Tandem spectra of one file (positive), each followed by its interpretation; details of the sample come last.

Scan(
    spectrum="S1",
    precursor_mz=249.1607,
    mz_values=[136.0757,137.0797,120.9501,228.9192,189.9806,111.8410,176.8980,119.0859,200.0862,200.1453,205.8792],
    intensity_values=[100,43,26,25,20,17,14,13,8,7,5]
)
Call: Ion formula probably C14H21N2O2+. This ion alone may not settle the call. Much of the strong signal is not assigned to this ion. Observed at 2.3 min.

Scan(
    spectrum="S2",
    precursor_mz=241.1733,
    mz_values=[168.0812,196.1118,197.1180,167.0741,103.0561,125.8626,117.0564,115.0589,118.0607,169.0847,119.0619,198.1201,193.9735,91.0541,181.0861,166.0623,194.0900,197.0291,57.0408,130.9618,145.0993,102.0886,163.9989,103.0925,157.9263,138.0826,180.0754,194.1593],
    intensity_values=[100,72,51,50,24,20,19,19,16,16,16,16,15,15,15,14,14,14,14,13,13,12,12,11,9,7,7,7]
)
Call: Tentatively pheniramine, CN(C)CCC(c1ccccc1)c1ccccn1 (C16H20N2, [M+H]+). Observed at 2.9 min.
Candidates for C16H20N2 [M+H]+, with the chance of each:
- pheniramine, CN(C)CCC(c1ccccc1)c1ccccn1 (0.56)
- other (0.44)
Peak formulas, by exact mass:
- 91.0541 C7H7+
- 119.0619 C7H7N2+
- 145.0993 C11H13+ (C5H8N2 lost)
- 168.0812 C12H10N+ (C4H11N lost)
- 196.1118 C14H14N+ (C2H7N lost)

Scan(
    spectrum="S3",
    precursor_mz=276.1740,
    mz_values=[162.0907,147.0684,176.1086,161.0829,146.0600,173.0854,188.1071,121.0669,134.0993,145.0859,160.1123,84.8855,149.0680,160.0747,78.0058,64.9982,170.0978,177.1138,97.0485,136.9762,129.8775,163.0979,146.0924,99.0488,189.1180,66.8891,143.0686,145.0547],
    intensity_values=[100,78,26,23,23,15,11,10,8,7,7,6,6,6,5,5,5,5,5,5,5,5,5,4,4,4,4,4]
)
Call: [M+H]+ of C15H21N3O2; a weak lead is Physostigmine, CNC(=O)Oc1ccc2c(c1)C1(C)CCN(C)C1N2C or something close to it. This scan alone may not settle the call. Observed at 3.0 min.
Candidates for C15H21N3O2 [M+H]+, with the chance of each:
- Physostigmine, CNC(=O)Oc1ccc2c(c1)C1(C)CCN(C)C1N2C (0.37)
- other (0.63)
Peak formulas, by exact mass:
- 146.0600 C9H8NO+
- 146.0924 C5H12N3O2+
- 160.0747 C10H10NO+
- 160.1123 C11H14N+
- 162.0907 C10H12NO+
- 170.0978 C12H12N+
- 188.1071 C12H14NO+ (C3H8N2O lost)

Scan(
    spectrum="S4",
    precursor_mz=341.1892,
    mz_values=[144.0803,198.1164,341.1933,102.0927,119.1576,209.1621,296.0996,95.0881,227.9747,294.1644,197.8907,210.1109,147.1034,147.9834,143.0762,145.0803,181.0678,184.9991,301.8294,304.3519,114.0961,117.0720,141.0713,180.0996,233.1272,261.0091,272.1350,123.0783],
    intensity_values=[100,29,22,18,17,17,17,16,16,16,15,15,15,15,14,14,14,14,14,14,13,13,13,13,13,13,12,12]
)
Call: [M+H]+ of C20H24N2O3; probably Yohimbic Acid, O=C(O)C1C(O)CCC2CN3CCc4c([nH]c5ccccc45)C3CC21 or a near isomer. Observed at 3.1 min.

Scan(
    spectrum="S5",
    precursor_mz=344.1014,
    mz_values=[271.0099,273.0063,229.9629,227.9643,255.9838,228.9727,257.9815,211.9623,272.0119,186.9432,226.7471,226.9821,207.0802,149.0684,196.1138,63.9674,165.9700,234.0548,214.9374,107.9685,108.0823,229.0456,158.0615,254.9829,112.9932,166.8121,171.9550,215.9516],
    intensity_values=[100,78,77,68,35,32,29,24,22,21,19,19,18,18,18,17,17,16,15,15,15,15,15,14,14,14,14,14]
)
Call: Tentatively bromopride, CCN(CC)CCNC(=O)c1cc(Br)c(N)cc1OC (C14H22BrN3O2, [M+H]+). Much of the strong signal is not assigned to this ion. Observed at 3.3 min.

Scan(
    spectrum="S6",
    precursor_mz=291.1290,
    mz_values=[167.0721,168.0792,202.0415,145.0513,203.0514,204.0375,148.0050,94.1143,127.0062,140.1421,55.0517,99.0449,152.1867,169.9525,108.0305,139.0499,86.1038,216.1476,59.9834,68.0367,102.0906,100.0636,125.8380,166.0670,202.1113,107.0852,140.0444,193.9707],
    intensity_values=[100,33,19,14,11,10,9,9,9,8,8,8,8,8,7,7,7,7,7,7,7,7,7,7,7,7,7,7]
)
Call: [M+H]+ of C16H19ClN2O, probably carbinoxamine, CN(C)CCOC(c1ccc(Cl)cc1)c1ccccn1. Observed at 3.3 min.
Candidates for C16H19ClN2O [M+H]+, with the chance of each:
- carbinoxamine, CN(C)CCOC(c1ccc(Cl)cc1)c1ccccn1 (0.79)
- other (0.21)
Peak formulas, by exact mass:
- 102.0906 C5H12NO+
- 107.0852 C8H11+
- 127.0062 C5H4ClN2+
- 145.0513 C6H10ClN2+
- 168.0792 C12H10N+
- 202.0415 C12H9ClN+ from *C(c1ccc(Cl)cc1)c1ccccn1

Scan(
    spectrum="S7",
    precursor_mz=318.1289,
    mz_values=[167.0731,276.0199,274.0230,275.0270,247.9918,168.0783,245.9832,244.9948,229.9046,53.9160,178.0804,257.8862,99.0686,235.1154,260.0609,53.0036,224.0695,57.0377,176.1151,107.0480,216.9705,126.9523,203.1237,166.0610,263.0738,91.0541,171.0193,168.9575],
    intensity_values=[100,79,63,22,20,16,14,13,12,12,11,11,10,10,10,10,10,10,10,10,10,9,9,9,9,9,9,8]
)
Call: Ion formula probably C19H21NNaS+. This ion alone may not settle the call. Much of the strong signal is not assigned to this ion. Observed at 3.4 min.

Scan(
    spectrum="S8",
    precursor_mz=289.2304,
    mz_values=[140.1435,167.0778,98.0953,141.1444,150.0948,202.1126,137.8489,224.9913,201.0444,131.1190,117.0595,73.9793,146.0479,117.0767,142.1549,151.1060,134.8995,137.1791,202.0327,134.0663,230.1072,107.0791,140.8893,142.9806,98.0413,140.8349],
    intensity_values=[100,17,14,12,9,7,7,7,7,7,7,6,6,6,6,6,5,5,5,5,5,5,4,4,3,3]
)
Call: Tentatively Bupivacaine, CCCCN1CCCCC1C(=O)Nc1c(C)cccc1C (C18H28N2O, [M+H]+). Likely class: Carboxylic acids and derivatives. Observed at 3.6 min.
Candidates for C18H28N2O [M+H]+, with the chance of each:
- Bupivacaine, CCCCN1CCCCC1C(=O)Nc1c(C)cccc1C (0.56)
- other (0.44)
Peak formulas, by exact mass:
- 98.0953 C6H12N+
- 131.1190 C6H15N2O+
- 140.1435 C9H18N+

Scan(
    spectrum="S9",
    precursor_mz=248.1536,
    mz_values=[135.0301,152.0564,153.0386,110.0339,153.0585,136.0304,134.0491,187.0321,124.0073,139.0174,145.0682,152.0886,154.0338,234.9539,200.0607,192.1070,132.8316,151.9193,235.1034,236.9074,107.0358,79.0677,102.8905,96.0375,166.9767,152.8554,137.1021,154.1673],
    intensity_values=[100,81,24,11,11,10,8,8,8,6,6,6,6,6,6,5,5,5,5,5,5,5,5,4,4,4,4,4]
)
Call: [M+H]+ of C12H17N5O; a weak lead is Nc1nc(OCC2CCCCC2)c2[nH]cnc2n1 or something close to it. This scan alone may not settle the call. Observed at 3.7 min.
Candidates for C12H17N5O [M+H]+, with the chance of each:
- Nc1nc(OCC2CCCCC2)c2[nH]cnc2n1 (0.31)
- other (0.69)
Peak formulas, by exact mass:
- 107.0358 C4H3N4+
- 110.0339 C4H4N3O+
- 135.0301 C5H3N4O+
- 152.0564 C5H6N5O+ (C7H12 lost)

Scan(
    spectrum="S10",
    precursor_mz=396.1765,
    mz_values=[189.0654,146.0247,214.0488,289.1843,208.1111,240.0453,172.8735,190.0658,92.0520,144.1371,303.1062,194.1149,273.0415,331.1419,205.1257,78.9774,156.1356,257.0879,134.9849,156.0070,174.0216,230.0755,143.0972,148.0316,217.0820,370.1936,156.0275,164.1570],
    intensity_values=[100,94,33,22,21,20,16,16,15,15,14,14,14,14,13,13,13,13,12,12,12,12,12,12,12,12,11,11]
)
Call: Tentatively Ketanserin, O=C(c1ccc(F)cc1)C1CCN(CCn2c(=O)[nH]c3ccccc3c2=O)CC1 (C22H22FN3O3, [M+H]+). Observed at 3.7 min.
Candidates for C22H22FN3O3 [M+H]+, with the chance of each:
- Ketanserin, O=C(c1ccc(F)cc1)C1CCN(CCn2c(=O)[nH]c3ccccc3c2=O)CC1 (0.56)
- other (0.44)
Peak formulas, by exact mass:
- 92.0520 C3H7FNO+
- 143.0972 C7H12FN2+
- 194.1149 C11H16NO2+
- 214.0488 C12H8NO3+
- 240.0453 C14H7FNO2+

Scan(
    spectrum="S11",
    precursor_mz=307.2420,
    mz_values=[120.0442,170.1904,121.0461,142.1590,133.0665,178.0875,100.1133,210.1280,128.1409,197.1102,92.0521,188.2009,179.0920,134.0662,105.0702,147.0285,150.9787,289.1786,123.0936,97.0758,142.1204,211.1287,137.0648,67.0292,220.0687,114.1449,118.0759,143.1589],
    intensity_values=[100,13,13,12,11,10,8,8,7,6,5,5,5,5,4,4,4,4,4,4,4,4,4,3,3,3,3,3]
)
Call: Tentatively butacaine, CCCCN(CCCC)CCCOC(=O)c1ccc(N)cc1 (C18H30N2O2, [M+H]+). Observed at 3.8 min.
Candidates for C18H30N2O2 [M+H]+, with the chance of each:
- butacaine, CCCCN(CCCC)CCCOC(=O)c1ccc(N)cc1 (0.56)
- other (0.44)
Peak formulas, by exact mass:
- 100.1133 C6H14N+
- 105.0702 C8H9+
- 120.0442 C7H6NO+
- 142.1590 C9H20N+
- 170.1904 C11H24N+
- 178.0875 C10H12NO2+
- 188.2009 C11H26NO+

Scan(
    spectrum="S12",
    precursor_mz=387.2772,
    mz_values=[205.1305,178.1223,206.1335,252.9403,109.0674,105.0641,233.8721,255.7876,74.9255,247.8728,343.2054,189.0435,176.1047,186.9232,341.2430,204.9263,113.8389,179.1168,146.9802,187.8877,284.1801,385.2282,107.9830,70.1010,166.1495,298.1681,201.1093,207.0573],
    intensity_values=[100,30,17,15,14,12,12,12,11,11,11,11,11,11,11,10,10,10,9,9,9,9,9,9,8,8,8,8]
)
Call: Ion formula probably C20H36N4NaO2+. This scan alone may not settle the call. Observed at 3.8 min.
Peak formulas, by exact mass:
- 105.0641 C3H9N2O2+
- 178.1223 C11H16NO+
- 201.1093 C9H14N4Na+
- 343.2054 C17H28N4NaO2+ (C3H8 lost)

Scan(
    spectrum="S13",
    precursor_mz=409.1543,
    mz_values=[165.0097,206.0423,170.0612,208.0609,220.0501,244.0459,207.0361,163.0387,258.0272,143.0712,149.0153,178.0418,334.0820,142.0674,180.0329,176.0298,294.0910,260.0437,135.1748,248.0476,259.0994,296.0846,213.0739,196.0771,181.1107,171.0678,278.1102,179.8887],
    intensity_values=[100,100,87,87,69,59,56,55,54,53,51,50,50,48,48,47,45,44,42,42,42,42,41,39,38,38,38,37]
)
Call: Tentatively amlodipine, CCOC(=O)C1=C(COCCN)NC(C)=C(C(=O)OC)C1c1ccccc1Cl (C20H25ClN2O5, [M+H]+). Likely class: Pyridines and derivatives. Observed at 4.0 min.
Candidates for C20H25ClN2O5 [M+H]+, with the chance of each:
- amlodipine, CCOC(=O)C1=C(COCCN)NC(C)=C(C(=O)OC)C1c1ccccc1Cl (0.56)
- CCOC(O)=C1C(COCCN)=NC(C)=C(C(=O)OC)C1c1ccccc1Cl (0.04)
- other (0.40)
Peak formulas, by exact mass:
- 143.0712 C7H11O3+
- 149.0153 C9H6Cl+
- 163.0387 C9H7O3+
- 165.0097 C9H6ClO+
- 170.0612 C11H8NO+
- 171.0678 C8H12ClN2+
- 178.0418 C10H9ClN+
- 181.1107 C7H18ClN2O+
- 196.0771 C13H10NO+
- 206.0423 C10H8NO4+
- 208.0609 C10H10NO4+
- 213.0739 C10H13O5+
- 220.0501 C12H11ClNO+
- 248.0476 C13H11ClNO2+
- 259.0994 C15H16ClN2+
- 296.0846 C18H15ClNO+
- 334.0820 C17H17ClNO4+ (C3H9NO lost)

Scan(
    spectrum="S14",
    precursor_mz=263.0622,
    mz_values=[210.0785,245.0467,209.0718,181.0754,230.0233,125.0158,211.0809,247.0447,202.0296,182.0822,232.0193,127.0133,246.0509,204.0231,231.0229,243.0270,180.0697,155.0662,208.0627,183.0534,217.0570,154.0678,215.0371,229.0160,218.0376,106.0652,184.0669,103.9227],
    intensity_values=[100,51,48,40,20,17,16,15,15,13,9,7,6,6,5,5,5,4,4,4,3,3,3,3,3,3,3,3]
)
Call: Reads as calcium adduct ion (CaC15H13NO+). Observed at 4.0 min.

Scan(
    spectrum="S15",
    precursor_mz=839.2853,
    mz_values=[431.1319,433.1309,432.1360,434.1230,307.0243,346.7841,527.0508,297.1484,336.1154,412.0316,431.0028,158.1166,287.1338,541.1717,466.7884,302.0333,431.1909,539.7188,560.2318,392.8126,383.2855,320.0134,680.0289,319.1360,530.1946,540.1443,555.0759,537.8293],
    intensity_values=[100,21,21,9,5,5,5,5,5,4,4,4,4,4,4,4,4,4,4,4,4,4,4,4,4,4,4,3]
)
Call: [2M+Na]+ of C20H25ClN2O5, probably amlodipine, CCOC(=O)C1=C(COCCN)NC(C)=C(C(=O)OC)C1c1ccccc1Cl. This ion alone may not settle the call. Observed at 4.1 min.
Peak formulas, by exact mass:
- 158.1166 C8H16NO2+

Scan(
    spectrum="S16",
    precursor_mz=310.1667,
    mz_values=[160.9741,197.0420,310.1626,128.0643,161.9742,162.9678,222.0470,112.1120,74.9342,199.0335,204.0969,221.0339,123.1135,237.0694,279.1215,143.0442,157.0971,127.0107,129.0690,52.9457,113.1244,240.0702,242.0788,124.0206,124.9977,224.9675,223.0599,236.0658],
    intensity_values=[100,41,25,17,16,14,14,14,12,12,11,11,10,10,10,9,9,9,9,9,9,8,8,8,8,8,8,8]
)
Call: Ion formula probably C20H24NS+. Much of the strong signal is not assigned to this ion. Observed at 4.3 min.

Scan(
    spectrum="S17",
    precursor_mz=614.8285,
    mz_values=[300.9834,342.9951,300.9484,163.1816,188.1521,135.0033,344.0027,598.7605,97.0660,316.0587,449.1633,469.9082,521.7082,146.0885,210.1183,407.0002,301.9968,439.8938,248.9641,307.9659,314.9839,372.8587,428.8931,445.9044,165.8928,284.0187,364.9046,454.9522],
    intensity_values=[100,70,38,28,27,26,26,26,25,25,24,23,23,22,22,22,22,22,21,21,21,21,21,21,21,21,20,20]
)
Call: Reads as inorganic or metal-containing ion. This scan alone may not settle the call. Observed at 4.7 min.

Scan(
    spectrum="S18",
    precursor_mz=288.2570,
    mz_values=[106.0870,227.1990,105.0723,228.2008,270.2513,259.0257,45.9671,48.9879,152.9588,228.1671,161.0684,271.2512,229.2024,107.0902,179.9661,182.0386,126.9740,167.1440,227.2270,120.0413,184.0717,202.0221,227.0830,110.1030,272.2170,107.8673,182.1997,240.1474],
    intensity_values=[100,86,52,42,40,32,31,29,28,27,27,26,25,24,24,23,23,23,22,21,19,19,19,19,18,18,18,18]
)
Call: [M+H]+ of C16H33NO3; a weak lead is Lauryl diethanolamide, CCCCCCCCCCCC(=O)N(CCO)CCO or something close to it. Much of the strong signal is not assigned to this ion. Observed at 5.2 min.

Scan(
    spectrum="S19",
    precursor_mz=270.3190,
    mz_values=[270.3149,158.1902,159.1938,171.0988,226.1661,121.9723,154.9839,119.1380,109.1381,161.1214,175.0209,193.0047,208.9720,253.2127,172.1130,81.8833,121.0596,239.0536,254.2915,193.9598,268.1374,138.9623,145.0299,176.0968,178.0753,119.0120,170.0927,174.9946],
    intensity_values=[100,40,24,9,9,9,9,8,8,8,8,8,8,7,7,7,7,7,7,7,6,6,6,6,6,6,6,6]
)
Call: Ion formula probably C18H40N+. This scan alone may not settle the call. Observed at 5.2 min.

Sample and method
Mass spectrometer: maXis
Study design: A library of known pharmacologically active compounds was pooled by plate row and analysed by LC-MS/MS to build reference spectra for a spectral library. Each run holds a pool of compounds from one library stock plate, with no biological comparison.
Extract: methanol
Run type: standard
Dose: 10 µM
Project: NIH Pharmacologically Active Library
MassIVE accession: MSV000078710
